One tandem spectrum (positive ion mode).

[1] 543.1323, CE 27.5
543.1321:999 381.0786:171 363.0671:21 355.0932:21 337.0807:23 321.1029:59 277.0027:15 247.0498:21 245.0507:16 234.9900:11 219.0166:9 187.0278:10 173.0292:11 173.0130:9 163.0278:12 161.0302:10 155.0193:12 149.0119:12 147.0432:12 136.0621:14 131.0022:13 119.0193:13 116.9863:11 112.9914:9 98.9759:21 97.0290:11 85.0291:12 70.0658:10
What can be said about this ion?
Small ions: 136.0621 C5H6N5+, 97.0290 C5H5O2+.

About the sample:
Species named by the depositors: Passiflora edulis
Instrument: Q Exactive
Dataset: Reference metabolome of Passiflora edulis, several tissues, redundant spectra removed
